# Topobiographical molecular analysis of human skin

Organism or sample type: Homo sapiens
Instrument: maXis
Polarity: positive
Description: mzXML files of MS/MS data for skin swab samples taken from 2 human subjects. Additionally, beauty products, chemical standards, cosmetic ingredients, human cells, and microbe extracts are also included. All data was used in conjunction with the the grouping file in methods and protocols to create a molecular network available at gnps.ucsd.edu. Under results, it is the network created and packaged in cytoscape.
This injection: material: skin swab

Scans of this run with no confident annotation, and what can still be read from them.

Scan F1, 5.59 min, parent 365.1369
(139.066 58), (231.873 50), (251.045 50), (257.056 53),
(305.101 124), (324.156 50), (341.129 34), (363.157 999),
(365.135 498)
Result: Ion formula probably C20H22NaO5+. Another ion of the same compound would help confirm this. Much of the strong signal is not assigned to this ion.

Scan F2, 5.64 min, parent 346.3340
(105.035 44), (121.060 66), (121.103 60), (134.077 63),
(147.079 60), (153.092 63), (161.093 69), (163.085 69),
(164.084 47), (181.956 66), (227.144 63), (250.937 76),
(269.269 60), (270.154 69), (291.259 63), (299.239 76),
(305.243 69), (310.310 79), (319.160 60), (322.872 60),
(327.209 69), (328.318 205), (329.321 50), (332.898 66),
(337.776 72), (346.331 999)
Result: Ion formula probably C20H44NO3+. A better scan would help confirm this.

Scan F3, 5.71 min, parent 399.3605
(109.101 34), (166.108 44), (181.056 32), (271.050 35),
(285.120 35), (296.294 999) C19H38NO+, (297.296 284), (298.297 74),
(313.166 37), (357.150 37), (397.322 32)
Result: Likely pendecamaine, CCCCCCCCCCCCCCCC(=O)NCCC[N+](C)(C)CC(=O)[O-] or a close isomer (C23H46N2O3, [M+H]+).
Candidates for C23H46N2O3 [M+H]+, with the chance of each: pendecamaine, CCCCCCCCCCCCCCCC(=O)NCCC[N+](C)(C)CC(=O)[O-] 80%; something else 20%

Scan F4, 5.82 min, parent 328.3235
(95.081 46), (97.096 46), (98.982 63), (103.081 46),
(111.121 53), (123.118 77), (133.080 51), (139.115 51),
(177.058 48), (178.160 58) C12H20N+, (179.108 60), (209.190 48),
(262.897 53), (265.255 82), (267.267 90) C18H35O+ loss of C2H7NO, (280.296 150) C19H38N+ loss of CH4O2,
(281.299 48), (285.279 595) C18H37O2+ loss of C2H5N, (286.283 123), (288.159 48),
(303.289 160), (304.294 92), (304.708 58), (309.144 56),
(310.055 51), (310.309 999) C20H40NO+ loss of H2O, (311.314 295), (326.357 53)
Result: Likely formula C20H41NO2 ([M+H]+, ion C20H42NO2+).

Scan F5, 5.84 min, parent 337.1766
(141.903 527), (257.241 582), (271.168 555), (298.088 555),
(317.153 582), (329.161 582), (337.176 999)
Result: Ion formula probably C17H30KO4+. Another ion of the same compound would help confirm this.

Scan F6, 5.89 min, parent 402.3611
(137.057 30), (143.066 30), (163.066 34), (215.022 30),
(217.111 38), (219.214 34), (233.128 30), (238.246 37),
(283.262 436) C18H35O2+, (284.269 67), (285.273 29), (296.292 34) C19H38NO+,
(297.291 54), (300.934 37), (330.327 42), (337.169 27),
(343.858 34), (352.741 30), (402.356 999) C23H48NO4+ (precursor)
Result: Tentatively 2-hexadecanoyloxyethyl-bis(2-hydroxyethyl)-methylazanium, CCCCCCCCCCCCCCCC(=O)OCC[N+](C)(CCO)CCO or a related isomer (C23H48NO4, [M]+). A better scan would help confirm this.
Candidates, with the chance of each: 2-hexadecanoyloxyethyl-bis(2-hydroxyethyl)-methylazanium, CCCCCCCCCCCCCCCC(=O)OCC[N+](C)(CCO)CCO as [M]+ 61%; 2-[2-[2-(methylamino)ethoxy]ethoxy]ethyl hexadecanoate, CCCCCCCCCCCCCCCC(=O)OCCOCCOCCNC as [M+H]+ 3%; something else 36%

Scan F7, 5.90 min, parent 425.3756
(125.098 38), (145.118 38), (155.146 42), (257.249 24),
(265.253 28), (278.920 37), (283.171 31), (322.309 999) C21H40NO+,
(323.313 162), (324.313 91), (326.099 33), (364.116 42),
(365.135 107), (385.202 35), (423.348 30), (425.371 164) C25H49N2O3+ (precursor)
Result: Tentatively CCCCCCCCC=CCCCCCCCC(=O)NCCC[N+](C)(C)CC(=O)[O-] or a related isomer (C25H48N2O3, [M+H]+).
Candidates for C25H48N2O3 [M+H]+, with the chance of each: CCCCCCCCC=CCCCCCCCC(=O)NCCC[N+](C)(C)CC(=O)[O-] 67%; something else 33%

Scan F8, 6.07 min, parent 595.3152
(101.059 79) C5H9O2+, (105.033 460) C7H5O+, (106.036 76), (111.043 61) C6H7O2+,
(123.040 54), (129.056 54), (149.063 51), (164.105 35),
(177.090 999) C11H13O2+, (178.093 149), (201.112 142) C10H17O4+, (260.735 46),
(273.167 517) C14H25O5+, (274.179 63), (310.087 42), (365.133 44),
(377.193 622) C21H29O6+, (378.200 167), (401.215 477) C20H33O8+, (402.220 144),
(420.660 41), (473.274 220) C24H41O9+, (474.268 107), (485.792 37),
(505.241 57) C27H37O9+ loss of C4H10O2, (506.247 46), (577.300 101) C31H45O10+ loss of H2O, (578.300 63)
Result: Ion formula probably C31H47O11+.
